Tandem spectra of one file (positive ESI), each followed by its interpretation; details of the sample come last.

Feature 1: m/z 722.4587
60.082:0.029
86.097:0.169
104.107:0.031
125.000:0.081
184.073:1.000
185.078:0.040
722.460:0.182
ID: A weak lead: PC 28:2;O3, C36H68NO11P, [M+H]+. Estimated probability 0.56. It comes off at 1.7 min.
Peak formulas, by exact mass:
- 86.097: C5H12N+
- 125.000: C2H6O4P+
- 722.460: C36H69NO11P+ precursor

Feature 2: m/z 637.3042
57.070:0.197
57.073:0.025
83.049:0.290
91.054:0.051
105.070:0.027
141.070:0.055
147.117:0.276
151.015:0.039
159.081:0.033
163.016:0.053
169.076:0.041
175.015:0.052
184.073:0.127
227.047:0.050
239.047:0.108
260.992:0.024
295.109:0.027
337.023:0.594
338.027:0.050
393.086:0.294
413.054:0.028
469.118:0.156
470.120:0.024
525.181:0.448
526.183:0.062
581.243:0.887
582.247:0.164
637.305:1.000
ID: Ion formula probably C33H51O8P2+. Estimated probability 0.77. It comes off at 1.7 min.
Peak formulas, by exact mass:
- 57.070: C4H9+
- 83.049: C5H7O+
- 91.054: C7H7+
- 141.070: C11H9+
- 147.117: C11H15+
- 151.015: C4H8O4P+
- 163.016: C5H8O4P+
- 175.015: C6H8O4P+
- 227.047: C10H12O4P+
- 393.086: C15H23O8P2+
- 469.118: C21H27O8P2+
- 525.181: C25H35O8P2+
- 581.243: C29H43O8P2+
- 637.305: C33H51O8P2+ precursor

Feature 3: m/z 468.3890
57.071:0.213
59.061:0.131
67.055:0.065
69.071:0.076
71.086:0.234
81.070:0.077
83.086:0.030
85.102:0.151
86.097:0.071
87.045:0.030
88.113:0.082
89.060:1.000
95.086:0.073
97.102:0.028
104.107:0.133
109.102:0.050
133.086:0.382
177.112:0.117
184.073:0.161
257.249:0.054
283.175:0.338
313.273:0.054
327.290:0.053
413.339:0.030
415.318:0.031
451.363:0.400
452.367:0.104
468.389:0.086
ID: Tentatively Hexaethylene glycol monododecyl ether, CCCCCCCCCCCCOCCOCCOCCOCCOCCOCCO or a related isomer (C24H50O7, [M+NH4]+). Estimated probability 0.61. It comes off at 1.7 min.
Structure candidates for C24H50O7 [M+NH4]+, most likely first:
- Hexaethylene glycol monododecyl ether, CCCCCCCCCCCCOCCOCCOCCOCCOCCOCCO: 0.61
- none of these: 0.39
Peak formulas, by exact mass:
- 57.071: C4H9+
- 67.055: C5H7+
- 69.071: C5H9+
- 71.086: C5H11+
- 81.070: C6H9+
- 85.102: C6H13+
- 95.086: C7H11+
- 109.102: C8H13+
- 257.249: C16H33O2+
- 283.175: C12H27O7+
- 451.363: C24H51O7+
- 468.389: C24H54NO7+ precursor

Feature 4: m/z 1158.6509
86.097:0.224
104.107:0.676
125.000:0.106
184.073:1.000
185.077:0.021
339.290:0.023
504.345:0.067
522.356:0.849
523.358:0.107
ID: Small ions: 104.107 C5H14NO+, 86.097 C5H12N+. It comes off at 1.7 min.

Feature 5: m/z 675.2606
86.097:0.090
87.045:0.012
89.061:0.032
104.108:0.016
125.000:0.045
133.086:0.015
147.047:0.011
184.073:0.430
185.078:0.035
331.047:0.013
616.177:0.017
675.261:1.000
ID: Small ions: 89.061 C4H9O2+, 86.097 C5H12N+. It comes off at 1.7 min.

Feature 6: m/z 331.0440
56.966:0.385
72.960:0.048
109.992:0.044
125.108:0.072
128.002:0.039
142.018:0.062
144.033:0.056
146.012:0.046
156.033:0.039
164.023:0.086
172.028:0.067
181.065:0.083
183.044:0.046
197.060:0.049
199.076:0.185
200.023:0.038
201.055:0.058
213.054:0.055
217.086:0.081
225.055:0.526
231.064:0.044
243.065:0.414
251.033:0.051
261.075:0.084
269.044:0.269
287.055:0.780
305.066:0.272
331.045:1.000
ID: Mass differences fit CO2 to 287.055. Small ions: 125.108 C7H13N2+. Ranked ion formulas (unconfirmed): C10H12N4O7P+ (score 0.10, explains 71%); C11H12ClN4O6+ (score 0.09, explains 71%). It comes off at 1.7 min.

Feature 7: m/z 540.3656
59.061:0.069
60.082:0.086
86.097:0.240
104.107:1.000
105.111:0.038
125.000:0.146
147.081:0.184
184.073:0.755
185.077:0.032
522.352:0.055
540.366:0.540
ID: Likely formula C26H54NO8P ([M+H]+, ion C26H55NO8P+). Estimated probability 0.94. It comes off at 1.7 min.
Peak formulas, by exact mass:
- 60.082: C3H10N+
- 86.097: C5H12N+
- 104.107: C5H14NO+
- 125.000: C2H6O4P+
- 147.081: C10H11O+
- 540.366: C26H55NO8P+ precursor

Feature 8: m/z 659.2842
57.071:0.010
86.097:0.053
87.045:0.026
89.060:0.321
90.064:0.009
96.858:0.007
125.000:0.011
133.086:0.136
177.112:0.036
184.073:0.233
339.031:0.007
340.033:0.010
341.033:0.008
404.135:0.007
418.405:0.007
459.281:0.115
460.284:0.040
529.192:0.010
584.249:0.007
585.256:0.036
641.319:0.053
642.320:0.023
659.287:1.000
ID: Small ions: 89.060 C4H9O2+, 87.045 C4H7O2+, 86.097 C5H12N+. It comes off at 1.7 min.

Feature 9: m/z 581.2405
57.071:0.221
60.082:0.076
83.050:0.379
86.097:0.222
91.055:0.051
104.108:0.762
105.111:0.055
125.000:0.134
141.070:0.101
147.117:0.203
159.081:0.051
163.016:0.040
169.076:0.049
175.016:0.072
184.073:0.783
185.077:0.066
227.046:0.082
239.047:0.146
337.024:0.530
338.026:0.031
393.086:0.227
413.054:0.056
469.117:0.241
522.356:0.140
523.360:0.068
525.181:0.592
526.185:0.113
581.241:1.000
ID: Mass differences fit C4H8 to 525.181. Small ions: 147.117 C11H15+, 141.070 C11H9+, 104.108 C5H14NO+, 91.055 C7H7+, 86.097 C5H12N+, 83.050 C5H7O+, 60.082 C3H10N+, 57.071 C4H9+. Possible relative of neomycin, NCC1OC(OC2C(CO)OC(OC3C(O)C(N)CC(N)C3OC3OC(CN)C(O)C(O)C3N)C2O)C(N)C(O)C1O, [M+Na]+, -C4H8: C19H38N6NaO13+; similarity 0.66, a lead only. It comes off at 1.7 min.

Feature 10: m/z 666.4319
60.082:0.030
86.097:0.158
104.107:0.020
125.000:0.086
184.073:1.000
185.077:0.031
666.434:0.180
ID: A weak lead: PC 25:1;O2, C33H64NO10P, [M+H]+. Estimated probability 0.70. It comes off at 1.7 min.
Peak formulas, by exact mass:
- 86.097: C5H12N+
- 125.000: C2H6O4P+
- 666.434: C33H65NO10P+ precursor

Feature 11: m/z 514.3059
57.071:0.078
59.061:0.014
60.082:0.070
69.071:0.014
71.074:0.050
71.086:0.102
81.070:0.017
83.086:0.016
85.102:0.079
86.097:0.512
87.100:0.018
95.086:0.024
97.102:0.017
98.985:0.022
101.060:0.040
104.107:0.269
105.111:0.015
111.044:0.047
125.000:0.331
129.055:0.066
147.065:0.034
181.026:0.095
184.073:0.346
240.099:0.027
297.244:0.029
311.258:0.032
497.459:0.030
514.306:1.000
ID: Small ions: 104.107 C5H14NO+, 86.097 C5H12N+, 85.102 C6H13+, 71.086 C5H11+, 60.082 C3H10N+, 57.071 C4H9+. It comes off at 1.8 min.

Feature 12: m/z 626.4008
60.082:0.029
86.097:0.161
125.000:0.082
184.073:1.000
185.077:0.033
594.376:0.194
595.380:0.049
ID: Ion formula probably C30H61NO10P+. Another ion of the same compound would help confirm this. Estimated probability 0.78. It comes off at 1.8 min.
Peak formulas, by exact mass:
- 86.097: C5H12N+
- 125.000: C2H6O4P+
- 594.376: C29H57NO9P+

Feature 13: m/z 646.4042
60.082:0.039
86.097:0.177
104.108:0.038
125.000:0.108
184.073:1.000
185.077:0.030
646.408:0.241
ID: Ion formula probably C33H61NO9P+. It comes off at 1.8 min.
Peak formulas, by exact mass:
- 86.097: C5H12N+
- 125.000: C2H6O4P+
- 646.408: C33H61NO9P+ precursor

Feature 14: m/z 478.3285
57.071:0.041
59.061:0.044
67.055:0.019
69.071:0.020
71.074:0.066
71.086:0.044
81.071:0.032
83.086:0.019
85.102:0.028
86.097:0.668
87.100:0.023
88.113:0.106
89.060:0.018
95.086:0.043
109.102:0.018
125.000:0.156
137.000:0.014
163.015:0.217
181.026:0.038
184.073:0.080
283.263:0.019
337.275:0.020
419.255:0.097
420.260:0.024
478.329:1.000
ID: Likely the lipid LPC 16:0 (C24H50NO7P, [M+H-H2O]+). Estimated probability 0.81. It comes off at 1.8 min.
Peak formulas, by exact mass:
- 57.071: C4H9+
- 71.086: C5H11+
- 81.071: C6H9+
- 85.102: C6H13+
- 86.097: C5H12N+
- 88.113: C5H14N+
- 95.086: C7H11+
- 125.000: C2H6O4P+
- 163.015: C5H8O4P+
- 181.026: C5H10O5P+
- 419.255: C21H40O6P+
- 478.329: C24H49NO6P+ precursor

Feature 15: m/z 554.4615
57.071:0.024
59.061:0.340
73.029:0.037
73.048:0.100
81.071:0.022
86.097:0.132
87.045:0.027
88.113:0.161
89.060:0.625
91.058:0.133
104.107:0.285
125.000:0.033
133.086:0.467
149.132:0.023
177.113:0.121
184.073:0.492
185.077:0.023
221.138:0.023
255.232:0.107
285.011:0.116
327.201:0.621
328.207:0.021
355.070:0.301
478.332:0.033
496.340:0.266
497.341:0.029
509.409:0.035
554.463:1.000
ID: Small ions: 104.107 C5H14NO+, 89.060 C4H9O2+, 88.113 C5H14N+, 86.097 C5H12N+, 73.029 C3H5O2+, 59.061 C2H7N2+. It comes off at 1.8 min.

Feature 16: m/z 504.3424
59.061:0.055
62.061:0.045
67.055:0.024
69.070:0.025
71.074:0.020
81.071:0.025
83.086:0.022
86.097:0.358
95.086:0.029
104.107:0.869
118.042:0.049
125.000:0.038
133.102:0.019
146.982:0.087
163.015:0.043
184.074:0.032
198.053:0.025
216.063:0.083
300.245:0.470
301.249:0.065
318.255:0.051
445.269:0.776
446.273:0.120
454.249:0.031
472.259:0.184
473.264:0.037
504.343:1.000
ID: A weak lead: LPC O-16:0, C24H52NO6P, [M+Na]+. Estimated probability 0.67. It comes off at 1.8 min.
Peak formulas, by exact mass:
- 62.061: C2H8NO+
- 86.097: C5H12N+
- 104.107: C5H14NO+
- 146.982: C2H5NaO4P+
- 445.269: C21H43NaO6P+
- 504.343: C24H52NNaO6P+ precursor

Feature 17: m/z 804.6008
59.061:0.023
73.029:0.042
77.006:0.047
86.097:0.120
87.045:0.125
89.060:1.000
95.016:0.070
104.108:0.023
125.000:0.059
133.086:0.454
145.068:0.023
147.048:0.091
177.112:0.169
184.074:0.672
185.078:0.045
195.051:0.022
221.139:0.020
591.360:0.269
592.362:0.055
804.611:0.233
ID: Small ions: 89.060 C4H9O2+, 87.045 C4H7O2+, 86.097 C5H12N+. It comes off at 1.8 min.

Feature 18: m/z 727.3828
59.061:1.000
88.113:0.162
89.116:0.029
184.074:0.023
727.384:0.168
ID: Ion formula probably C36H61N2O9P2+. Another ion of the same compound would help confirm this. Estimated probability 0.74. It comes off at 1.8 min.
Peak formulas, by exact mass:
- 59.061: C2H7N2+
- 88.113: C5H14N+
- 727.384: C36H61N2O9P2+ precursor

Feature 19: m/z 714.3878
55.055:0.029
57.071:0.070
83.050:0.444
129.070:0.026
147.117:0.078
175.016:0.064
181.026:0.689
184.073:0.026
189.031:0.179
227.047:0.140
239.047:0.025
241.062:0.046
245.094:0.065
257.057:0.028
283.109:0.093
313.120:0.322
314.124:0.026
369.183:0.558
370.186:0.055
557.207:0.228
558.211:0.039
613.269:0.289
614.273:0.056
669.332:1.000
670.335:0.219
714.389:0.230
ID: Mass differences fit C2H7N to 669.332. Small ions: 147.117 C11H15+, 83.050 C5H7O+, 57.071 C4H9+. It comes off at 1.8 min.

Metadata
Organism: Homo sapiens
Study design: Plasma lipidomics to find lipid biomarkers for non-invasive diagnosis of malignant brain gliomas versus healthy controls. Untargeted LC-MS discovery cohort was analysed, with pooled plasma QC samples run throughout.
Extract: chloroform/methanol (2:1)
Material: plasma
Title: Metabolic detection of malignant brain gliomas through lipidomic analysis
Keywords: Malignant brain gliomas, Lipidomics
